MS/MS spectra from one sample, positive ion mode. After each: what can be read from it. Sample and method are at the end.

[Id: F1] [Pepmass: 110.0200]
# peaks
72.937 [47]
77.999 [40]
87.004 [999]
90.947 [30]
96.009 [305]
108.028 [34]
Likely magnesium adduct ion: MgC2H4N3O+. Confidence 0.92. RT = 13.2 min

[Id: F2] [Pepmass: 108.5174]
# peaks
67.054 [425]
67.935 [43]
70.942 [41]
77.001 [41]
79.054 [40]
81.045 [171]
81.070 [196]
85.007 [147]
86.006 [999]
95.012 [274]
No annotation. RT = 13.3 min

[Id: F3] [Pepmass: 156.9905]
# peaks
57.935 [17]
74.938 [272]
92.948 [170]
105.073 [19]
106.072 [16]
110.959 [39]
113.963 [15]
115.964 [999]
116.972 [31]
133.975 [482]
Likely inorganic or metal-containing ion. Confidence 0.80. RT = 13.3 min

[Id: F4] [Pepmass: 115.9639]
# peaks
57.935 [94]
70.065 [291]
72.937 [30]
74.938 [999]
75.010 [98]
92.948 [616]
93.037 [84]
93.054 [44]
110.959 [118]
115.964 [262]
Likely inorganic or metal-containing ion. Confidence 0.80. RT = 13.3 min

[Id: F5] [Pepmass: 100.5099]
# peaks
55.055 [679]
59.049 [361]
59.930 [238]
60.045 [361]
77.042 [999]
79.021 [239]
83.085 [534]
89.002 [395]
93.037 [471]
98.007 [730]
No confident match or formula. RT = 13.3 min

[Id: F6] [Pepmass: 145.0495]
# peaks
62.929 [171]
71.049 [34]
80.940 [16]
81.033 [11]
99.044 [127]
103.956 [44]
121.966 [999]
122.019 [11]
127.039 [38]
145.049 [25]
Ion formula C6H9O4+; adduct and structure open. Much of the strong signal is not assigned to this ion. RT = 13.3 min

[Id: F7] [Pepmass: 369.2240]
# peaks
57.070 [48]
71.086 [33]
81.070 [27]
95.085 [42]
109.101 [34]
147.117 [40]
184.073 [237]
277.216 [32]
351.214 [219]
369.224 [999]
Tentative formulas, best first: C18H34NaO6+ 0.84. Top candidate: [M+Na]+ of C18H34O6. Precursor loses H2O to 351.214. Fragments with one fitting formula: 147.117 C11H15+, 109.101 C8H13+, 95.085 C7H11+, 71.086 C5H11+, 57.070 C4H9+. RT = 13.3 min

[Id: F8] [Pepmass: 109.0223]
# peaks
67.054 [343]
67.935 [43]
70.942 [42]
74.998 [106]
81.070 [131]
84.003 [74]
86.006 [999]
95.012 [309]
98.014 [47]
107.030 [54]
No confident match or formula. RT = 13.3 min

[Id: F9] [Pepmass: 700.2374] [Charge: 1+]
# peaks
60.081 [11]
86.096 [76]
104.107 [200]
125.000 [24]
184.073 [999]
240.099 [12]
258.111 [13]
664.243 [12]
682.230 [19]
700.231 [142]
Fragments with one fitting formula: 104.107 C5H14NO+, 86.096 C5H12N+. RT = 13.3 min

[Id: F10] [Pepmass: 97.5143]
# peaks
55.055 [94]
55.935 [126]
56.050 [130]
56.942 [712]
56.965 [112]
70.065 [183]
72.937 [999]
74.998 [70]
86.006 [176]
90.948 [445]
No confident match or formula. RT = 13.3 min

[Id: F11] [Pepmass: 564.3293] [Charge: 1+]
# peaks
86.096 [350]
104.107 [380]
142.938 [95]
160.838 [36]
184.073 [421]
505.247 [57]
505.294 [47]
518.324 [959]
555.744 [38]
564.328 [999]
Precursor loses CH2O2 to 518.324. Fragments with one fitting formula: 104.107 C5H14NO+, 86.096 C5H12N+. RT = 13.3 min

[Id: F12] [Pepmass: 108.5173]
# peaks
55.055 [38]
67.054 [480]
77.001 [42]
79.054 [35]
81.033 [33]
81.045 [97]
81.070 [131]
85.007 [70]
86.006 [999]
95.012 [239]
Unknown. RT = 13.4 min

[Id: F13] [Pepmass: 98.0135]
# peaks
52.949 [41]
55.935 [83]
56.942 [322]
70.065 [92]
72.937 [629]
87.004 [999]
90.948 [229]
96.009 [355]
Likely inorganic or metal-containing ion. This scan alone may not settle the call. Confidence 0.78. RT = 13.4 min

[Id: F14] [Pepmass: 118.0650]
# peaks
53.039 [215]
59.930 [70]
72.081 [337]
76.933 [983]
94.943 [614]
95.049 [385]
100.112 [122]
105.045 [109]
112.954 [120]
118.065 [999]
Ion formula C8H8N+; adduct and structure open. RT = 13.4 min

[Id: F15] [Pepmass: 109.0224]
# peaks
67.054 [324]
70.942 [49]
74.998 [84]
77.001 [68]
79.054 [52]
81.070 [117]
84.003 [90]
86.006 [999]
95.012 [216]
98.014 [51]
Not annotated. RT = 13.4 min

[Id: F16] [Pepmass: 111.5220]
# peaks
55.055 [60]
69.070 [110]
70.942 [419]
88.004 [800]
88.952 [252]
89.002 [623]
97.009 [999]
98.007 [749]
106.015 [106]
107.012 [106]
Unknown. RT = 13.4 min

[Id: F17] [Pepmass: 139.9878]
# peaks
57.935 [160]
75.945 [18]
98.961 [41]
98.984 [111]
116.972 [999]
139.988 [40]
Likely inorganic or metal-containing ion. Confidence 0.80. RT = 13.4 min

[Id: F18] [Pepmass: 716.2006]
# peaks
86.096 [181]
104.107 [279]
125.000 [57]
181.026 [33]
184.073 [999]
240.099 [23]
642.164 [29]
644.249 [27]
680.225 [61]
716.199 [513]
Fragments with one fitting formula: 104.107 C5H14NO+, 86.096 C5H12N+. RT = 13.4 min

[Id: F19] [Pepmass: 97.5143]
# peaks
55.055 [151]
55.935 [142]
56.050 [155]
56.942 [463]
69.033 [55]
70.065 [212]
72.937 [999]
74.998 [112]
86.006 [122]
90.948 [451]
No annotation. RT = 13.4 min

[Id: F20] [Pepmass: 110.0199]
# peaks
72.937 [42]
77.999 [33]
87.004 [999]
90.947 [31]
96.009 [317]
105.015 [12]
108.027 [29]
Likely magnesium adduct ion: MgC2H4N3O+. Confidence 0.92. RT = 13.5 min

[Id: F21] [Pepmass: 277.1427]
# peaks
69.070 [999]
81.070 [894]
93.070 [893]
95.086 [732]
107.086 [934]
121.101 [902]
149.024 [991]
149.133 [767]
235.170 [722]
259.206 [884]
Fragments with one fitting formula: 121.101 C9H13+, 107.086 C8H11+, 93.070 C7H9+, 81.070 C6H9+, 69.070 C5H9+. RT = 13.5 min

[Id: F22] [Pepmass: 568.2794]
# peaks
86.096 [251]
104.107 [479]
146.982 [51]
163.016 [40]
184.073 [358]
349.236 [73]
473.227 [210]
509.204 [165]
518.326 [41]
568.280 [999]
Fragments with one fitting formula: 104.107 C5H14NO+, 86.096 C5H12N+. RT = 13.5 min

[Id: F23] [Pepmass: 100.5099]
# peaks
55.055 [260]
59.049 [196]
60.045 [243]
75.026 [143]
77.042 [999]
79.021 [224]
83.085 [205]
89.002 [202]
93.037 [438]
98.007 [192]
Unassigned. RT = 13.5 min

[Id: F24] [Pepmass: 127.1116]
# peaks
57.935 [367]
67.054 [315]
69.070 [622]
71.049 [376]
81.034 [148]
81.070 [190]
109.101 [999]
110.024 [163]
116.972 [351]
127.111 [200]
Peaks explained: 109.101 C8H13+, 69.070 C5H9+. Likely formula C8H14O ([M+H]+, ion C8H15O+). Confidence 0.85. RT = 13.5 min

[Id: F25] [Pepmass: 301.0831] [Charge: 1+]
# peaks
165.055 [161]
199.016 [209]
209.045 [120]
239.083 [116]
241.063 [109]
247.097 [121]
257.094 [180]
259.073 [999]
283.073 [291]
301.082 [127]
Likely metal adduct ion. Confidence 0.63. RT = 13.5 min

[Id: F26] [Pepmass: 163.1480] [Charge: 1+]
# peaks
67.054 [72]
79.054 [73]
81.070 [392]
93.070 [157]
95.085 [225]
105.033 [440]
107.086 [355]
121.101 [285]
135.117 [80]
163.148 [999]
Ion formula C12H19+; adduct and structure open. Confidence 0.99. RT = 13.6 min

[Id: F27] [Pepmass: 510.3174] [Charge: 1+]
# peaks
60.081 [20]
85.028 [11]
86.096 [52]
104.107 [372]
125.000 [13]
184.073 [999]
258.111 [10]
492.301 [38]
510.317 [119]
Assigned ions: 184.073 C5H15NO4P+, 104.107 C5H14NO+. A weak lead: LPC 16:1;O, C24H48NO8P, [M+H]+. Confidence 0.95. RT = 13.6 min

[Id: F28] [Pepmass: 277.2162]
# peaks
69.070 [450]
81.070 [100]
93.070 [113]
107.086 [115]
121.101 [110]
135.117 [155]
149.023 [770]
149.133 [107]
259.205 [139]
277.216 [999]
Fragments: 259.205 C18H27O+, 135.117 C10H15+, 69.070 C5H9+. Ion formula C18H29O2+; adduct and structure open. Confidence 1.00. RT = 13.6 min

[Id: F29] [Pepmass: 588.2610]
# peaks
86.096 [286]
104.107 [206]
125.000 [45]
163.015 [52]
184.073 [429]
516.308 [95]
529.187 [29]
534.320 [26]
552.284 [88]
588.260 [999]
Precursor loses HCl to 552.284. Fragments with one fitting formula: 104.107 C5H14NO+, 86.096 C5H12N+. RT = 13.7 min

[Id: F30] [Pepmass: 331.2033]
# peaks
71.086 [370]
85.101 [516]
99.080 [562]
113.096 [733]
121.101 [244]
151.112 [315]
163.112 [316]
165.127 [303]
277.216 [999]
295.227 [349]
Tentative formulas, best first: C19H32KO2+ 0.08. Precursor loses HCl to 295.227. Fragments with one fitting formula: 163.112 C11H15O+, 113.096 C7H13O+, 99.080 C6H11O+, 85.101 C6H13+, 71.086 C5H11+. RT = 13.7 min

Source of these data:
Organism: Homo sapiens
Method: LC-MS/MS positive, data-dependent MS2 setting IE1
Material: serum (reference material SRM 971)
Project: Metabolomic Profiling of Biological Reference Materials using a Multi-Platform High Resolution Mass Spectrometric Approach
